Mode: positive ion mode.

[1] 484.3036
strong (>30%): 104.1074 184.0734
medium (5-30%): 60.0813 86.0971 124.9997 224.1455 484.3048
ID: Tentatively the lipid LPC 14:0;O (C22H46NO8P, [M+H]+). Confidence 0.94. RT 279 s.
Peak assignments: 484.3048: precursor; 184.0734: C5H15NO4P+; 124.9997: C2H6O4P+; 104.1074: C5H14NO+; 86.0971: C5H12N+; 60.0813: C3H10N+

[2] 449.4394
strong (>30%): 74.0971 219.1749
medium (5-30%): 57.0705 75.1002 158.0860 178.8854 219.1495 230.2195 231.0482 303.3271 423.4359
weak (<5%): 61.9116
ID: Fragments with one fitting formula: 74.0971 C4H12N+, 57.0705 C4H9+. No confident formula. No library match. RT 388 s.

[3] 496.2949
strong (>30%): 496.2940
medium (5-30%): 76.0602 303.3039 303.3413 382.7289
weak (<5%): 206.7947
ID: Ion formula probably C28H44NNaO3P+. This ion alone may not settle the call. RT 377 s.

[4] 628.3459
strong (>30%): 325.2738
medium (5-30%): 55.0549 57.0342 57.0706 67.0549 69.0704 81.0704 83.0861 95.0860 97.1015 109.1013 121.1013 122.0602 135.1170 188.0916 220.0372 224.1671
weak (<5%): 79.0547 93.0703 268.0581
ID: Ion formula probably C28H55NO12P+. Likely class: Glycerophospholipids. A better scan would help confirm this. Confidence 0.88. RT 318 s.
Peak assignments: 325.2738: C20H37O3+; 268.0581: C8H15NO7P+; 220.0372: C7H11NO5P+; 188.0916: C8H14NO4+; 135.1170: C10H15+; 122.0602: C7H8NO+; 121.1013: C9H13+; 109.1013: C8H13+; 97.1015: C7H13+; 95.0860: C7H11+; 93.0703: C7H9+; 83.0861: C6H11+; 81.0704: C6H9+; 79.0547: C6H7+; 69.0704: C5H9+; 67.0549: C5H7+; 57.0706: C4H9+; 57.0342: C3H5O+; 55.0549: C4H7+

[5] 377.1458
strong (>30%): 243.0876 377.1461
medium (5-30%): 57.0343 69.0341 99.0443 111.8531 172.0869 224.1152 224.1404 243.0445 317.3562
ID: [M+H]+ of C17H20N4O6, probably Riboflavin, Cc1cc2nc3c(=O)[nH]c(=O)nc-3n(CC(O)C(O)C(O)CO)c2cc1C. Likely class: Pteridines and derivatives. Confidence 0.88. RT 116 s.
Possible structures for C17H20N4O6 [M+H]+ (probability): 88% Riboflavin, Cc1cc2nc3c(=O)[nH]c(=O)nc-3n(CC(O)C(O)C(O)CO)c2cc1C; 12% other
Peak assignments: 377.1461: precursor; 224.1404: C11H18N3O2+; 172.0869: C10H10N3+; 99.0443: C5H7O2+; 69.0341: C4H5O+; 57.0343: C3H5O+

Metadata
Listed for the study as a whole: Botrytis cinerea, Bacillus subtilis
Mass spectrometer: Q Exactive HF
Method: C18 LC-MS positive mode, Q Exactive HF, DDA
Title: Botrytis-Bacillus - Interaction
